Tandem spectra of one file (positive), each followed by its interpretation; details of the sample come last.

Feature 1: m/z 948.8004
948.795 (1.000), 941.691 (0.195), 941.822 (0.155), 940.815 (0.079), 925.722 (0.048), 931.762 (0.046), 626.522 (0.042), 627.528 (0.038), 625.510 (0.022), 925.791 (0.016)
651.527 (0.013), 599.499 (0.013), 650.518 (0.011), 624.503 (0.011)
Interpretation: Composition C61H106NO6+; not identified further. tR 10.1 min.

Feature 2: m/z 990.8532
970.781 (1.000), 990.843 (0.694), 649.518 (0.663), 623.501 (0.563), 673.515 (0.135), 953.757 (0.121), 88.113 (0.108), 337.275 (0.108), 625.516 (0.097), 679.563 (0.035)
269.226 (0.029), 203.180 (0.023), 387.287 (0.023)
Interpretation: Tentative composition C64H112NO6+. (p = 0.61). tR 10.1 min.
Peak assignments: 337.275 C21H37O3+; 623.501 C41H67O4+; 625.516 C41H69O4+; 649.518 C43H69O4+; 990.843 C64H112NO6+ (precursor)

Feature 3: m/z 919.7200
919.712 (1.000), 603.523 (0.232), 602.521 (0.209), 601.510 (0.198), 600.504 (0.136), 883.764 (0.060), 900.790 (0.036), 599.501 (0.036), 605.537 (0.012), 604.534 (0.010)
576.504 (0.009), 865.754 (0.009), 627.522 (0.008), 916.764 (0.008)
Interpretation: Tentative composition C57H100KO6+. tR 10.3 min.
Peak assignments: 599.501 C39H67O4+; 600.504 C41H69K+•; 601.510 C41H70K+; 602.521 C41H71K+•; 603.523 C41H72K+; 919.712 C57H100KO6+ (precursor)

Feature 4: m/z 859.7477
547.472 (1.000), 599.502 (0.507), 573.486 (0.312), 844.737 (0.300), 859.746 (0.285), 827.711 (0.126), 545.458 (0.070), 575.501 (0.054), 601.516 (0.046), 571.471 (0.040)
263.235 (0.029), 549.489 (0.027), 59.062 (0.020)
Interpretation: Tentative composition C53H99N2O6+. Another ion of the same compound would help confirm this. (p = 0.55). tR 10.0 min.
Peak assignments: 545.458 C35H61O4+; 859.746 C53H99N2O6+ (precursor)

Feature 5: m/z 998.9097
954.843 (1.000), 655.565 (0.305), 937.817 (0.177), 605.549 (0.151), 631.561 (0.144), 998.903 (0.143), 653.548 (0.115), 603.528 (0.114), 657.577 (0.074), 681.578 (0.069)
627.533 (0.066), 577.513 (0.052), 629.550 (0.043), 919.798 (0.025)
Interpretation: Tentative composition C64H120NO6+. This scan alone may not settle the call. (p = 0.87). tR 10.8 min.
Peak assignments: 605.549 C39H73O4+; 627.533 C41H71O4+; 629.550 C41H73O4+; 655.565 C43H75O4+; 954.843 C61H112NO6+ (C3H8 lost); 998.903 C64H120NO6+ (precursor)

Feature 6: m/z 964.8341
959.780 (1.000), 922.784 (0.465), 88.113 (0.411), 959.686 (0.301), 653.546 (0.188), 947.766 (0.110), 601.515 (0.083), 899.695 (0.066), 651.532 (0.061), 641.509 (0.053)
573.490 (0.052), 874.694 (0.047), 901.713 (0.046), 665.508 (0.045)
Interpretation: Tentative composition C62H110NO6+. tR 10.0 min.

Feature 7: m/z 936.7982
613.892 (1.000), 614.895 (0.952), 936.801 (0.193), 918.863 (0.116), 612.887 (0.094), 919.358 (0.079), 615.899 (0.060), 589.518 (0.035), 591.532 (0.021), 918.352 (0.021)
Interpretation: Tentative composition C60H106NO6+. This scan alone may not settle the call. Much of the strong signal is not assigned to this ion. tR 10.5 min.

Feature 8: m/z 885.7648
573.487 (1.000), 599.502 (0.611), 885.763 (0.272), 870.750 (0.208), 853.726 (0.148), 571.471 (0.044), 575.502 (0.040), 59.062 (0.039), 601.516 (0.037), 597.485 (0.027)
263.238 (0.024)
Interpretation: Tentative composition C55H101N2O6+. Another ion of the same compound would help confirm this. (p = 0.84). tR 10.0 min.

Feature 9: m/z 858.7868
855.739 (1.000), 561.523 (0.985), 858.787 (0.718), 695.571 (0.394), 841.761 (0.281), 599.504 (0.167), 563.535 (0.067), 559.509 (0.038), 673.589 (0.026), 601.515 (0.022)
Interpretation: Composition C55H104NO5+; not identified further. tR 10.7 min.

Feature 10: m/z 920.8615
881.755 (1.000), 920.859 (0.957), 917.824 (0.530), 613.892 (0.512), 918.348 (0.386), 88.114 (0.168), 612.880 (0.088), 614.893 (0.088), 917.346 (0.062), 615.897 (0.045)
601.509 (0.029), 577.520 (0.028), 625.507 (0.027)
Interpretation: Composition C58H114NO6+; not identified further. This scan alone may not settle the call. Much of the strong signal is not assigned to this ion. tR 10.7 min.

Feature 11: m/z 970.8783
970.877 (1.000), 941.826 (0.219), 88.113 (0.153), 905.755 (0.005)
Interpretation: Tentative composition C62H116NO6+. tR 10.6 min.

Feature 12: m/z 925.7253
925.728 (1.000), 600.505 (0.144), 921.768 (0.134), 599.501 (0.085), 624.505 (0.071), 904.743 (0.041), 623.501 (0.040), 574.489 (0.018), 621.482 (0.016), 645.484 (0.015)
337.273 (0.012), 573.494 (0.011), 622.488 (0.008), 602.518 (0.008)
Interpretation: Tentative composition C59H98NaO6+. tR 10.1 min.
Peak assignments: 621.482 C39H66NaO4+; 624.505 C39H69NaO4+•; 925.728 C59H98NaO6+ (precursor)

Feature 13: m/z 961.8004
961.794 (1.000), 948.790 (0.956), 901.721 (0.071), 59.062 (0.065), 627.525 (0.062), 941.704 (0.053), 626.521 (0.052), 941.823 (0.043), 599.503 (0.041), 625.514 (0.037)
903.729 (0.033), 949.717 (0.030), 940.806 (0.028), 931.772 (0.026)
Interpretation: Tentative composition C61H105N2O6+. Another ion of the same compound would help confirm this. (p = 0.82). tR 10.1 min.
Peak assignments: 627.525 C43H67N2O+; 901.721 C59H97O6+ (C2H8N2 lost); 948.790 C60H104N2O6+•; 961.794 C61H105N2O6+ (precursor)

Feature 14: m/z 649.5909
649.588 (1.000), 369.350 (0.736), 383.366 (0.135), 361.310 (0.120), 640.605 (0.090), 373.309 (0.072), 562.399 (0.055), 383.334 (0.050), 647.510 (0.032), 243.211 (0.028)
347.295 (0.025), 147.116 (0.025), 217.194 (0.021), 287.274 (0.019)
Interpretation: Probably CE 18:2, C45H76O2, as [M+H]+. (p = 0.79). tR 10.8 min.
Peak assignments: 361.310 C24H41O2+; 369.350 C27H45+; 373.309 C25H41O2+; 383.366 C28H47+; 649.588 C45H77O2+ (precursor)

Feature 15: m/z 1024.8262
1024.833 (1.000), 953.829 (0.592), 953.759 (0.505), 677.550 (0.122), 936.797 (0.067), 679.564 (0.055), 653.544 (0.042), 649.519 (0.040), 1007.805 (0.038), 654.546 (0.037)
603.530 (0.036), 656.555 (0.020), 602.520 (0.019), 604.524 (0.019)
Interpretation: Tentative composition C67H110NO6+. This scan alone may not settle the call. (p = 0.70). tR 10.4 min.
Peak assignments: 649.519 C43H69O4+; 654.546 C42H72NO4+; 677.550 C45H73O4+; 679.564 C45H75O4+; 953.759 C63H101O6+ (C4H9N lost); 953.829 C65H109O4+ (C2HNO2 lost); 1007.805 C67H107O6+ (NH3 lost); 1024.833 C67H110NO6+ (precursor)

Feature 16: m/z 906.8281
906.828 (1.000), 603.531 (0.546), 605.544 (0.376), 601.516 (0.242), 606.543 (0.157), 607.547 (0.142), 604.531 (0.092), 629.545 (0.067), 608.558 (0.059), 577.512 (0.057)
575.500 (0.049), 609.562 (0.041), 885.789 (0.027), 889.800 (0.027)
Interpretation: Formula: undetermined. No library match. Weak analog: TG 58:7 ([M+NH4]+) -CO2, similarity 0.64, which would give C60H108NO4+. tR 10.7 min.

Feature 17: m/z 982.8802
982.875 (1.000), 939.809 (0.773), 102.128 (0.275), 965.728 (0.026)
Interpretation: Tentative composition C63H116NO6+. tR 10.4 min.

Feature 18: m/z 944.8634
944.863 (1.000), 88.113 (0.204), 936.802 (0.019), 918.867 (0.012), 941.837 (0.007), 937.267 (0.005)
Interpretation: Tentative composition C60H114NO6+. (p = 0.90). tR 10.5 min.

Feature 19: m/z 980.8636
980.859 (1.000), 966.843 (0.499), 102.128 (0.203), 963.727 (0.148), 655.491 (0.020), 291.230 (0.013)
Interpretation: Tentative composition C63H114NO6+. This scan alone may not settle the call. (p = 0.73). tR 10.1 min.
Peak assignments: 966.843 C62H112NO6+ (CH2 lost); 980.859 C63H114NO6+ (precursor)

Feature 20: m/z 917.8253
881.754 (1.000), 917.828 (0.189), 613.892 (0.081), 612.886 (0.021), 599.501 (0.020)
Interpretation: Tentative composition C57H109N2O6+. Another ion of the same compound would help confirm this. Much of the strong signal is not assigned to this ion. tR 10.7 min.

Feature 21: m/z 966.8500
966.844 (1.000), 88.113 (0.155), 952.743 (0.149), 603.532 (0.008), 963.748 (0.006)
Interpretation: Tentative composition C62H112NO6+. This scan alone may not settle the call. tR 10.1 min.

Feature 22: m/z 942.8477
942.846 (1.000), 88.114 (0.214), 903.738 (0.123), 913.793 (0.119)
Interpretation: Tentative composition C60H112NO6+. This scan alone may not settle the call. tR 10.3 min.

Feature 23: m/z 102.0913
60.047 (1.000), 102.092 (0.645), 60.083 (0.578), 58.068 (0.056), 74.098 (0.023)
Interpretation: Tentative composition C5H12NO+. tR 10.0 min.

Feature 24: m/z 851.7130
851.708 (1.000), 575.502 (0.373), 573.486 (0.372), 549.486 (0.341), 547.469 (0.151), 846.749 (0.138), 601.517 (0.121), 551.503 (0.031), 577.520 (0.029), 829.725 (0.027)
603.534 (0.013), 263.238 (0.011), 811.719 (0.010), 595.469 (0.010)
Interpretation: C53H96NaO6+; most likely C53H96O6 as [M+Na]+. No structure assigned. Likely class: Glycerolipids. (p = 0.70). tR 10.2 min.

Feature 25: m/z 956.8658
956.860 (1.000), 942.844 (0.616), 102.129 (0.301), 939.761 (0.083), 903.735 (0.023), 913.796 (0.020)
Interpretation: Tentative composition C61H114NO6+. This scan alone may not settle the call. (p = 0.84). tR 10.3 min.
Peak assignments: 942.844 C60H112NO6+ (CH2 lost); 956.860 C61H114NO6+ (precursor)

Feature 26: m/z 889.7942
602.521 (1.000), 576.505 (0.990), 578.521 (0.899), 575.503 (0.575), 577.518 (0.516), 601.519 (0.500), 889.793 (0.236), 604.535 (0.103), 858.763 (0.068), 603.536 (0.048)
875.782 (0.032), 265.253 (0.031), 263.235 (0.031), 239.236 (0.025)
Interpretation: Tentative composition C55H105N2O6+. Another ion of the same compound would help confirm this. (p = 0.78). tR 10.5 min.
Peak assignments: 575.503 C37H67O4+; 603.536 C39H71O4+; 889.793 C55H105N2O6+ (precursor)

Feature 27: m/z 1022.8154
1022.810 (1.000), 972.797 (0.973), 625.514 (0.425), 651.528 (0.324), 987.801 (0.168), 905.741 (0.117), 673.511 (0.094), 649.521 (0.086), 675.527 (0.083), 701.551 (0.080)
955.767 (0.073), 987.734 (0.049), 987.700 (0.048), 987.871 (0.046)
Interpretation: Tentative composition C67H108NO6+. (p = 0.76). tR 10.3 min.
Peak assignments: 625.514 C41H69O4+; 701.551 C47H73O4+; 905.741 C62H97O4+; 972.797 C63H106NO6+ (C4H2 lost); 987.801 C67H105NO4+•; 1022.810 C67H108NO6+ (precursor)

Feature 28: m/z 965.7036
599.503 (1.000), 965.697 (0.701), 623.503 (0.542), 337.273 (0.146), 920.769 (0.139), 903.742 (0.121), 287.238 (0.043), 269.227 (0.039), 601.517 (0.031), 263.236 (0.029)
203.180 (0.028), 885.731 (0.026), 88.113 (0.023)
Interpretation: Tentative composition C61H98KO6+. tR 10.0 min.
Peak assignments: 287.238 C20H31O+; 337.273 C21H37O3+; 599.503 C39H67O4+; 965.697 C61H98KO6+ (precursor)

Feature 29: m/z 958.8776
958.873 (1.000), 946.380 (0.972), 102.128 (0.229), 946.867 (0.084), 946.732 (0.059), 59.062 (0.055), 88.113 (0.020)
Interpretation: Composition C61H116NO6+; not identified further. This scan alone may not settle the call. tR 10.5 min.

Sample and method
Organism or sample type: Mus musculus
Preparation in this study: Plasma from 10-month-old offspring analysed by untargeted QTOF LC-MS; pooled plasma, experiment pool and lipid standard runs included.
Material: plasma
Time: 10 months
Treatment: maternal Mediterranean diet plus BPA
Dataset: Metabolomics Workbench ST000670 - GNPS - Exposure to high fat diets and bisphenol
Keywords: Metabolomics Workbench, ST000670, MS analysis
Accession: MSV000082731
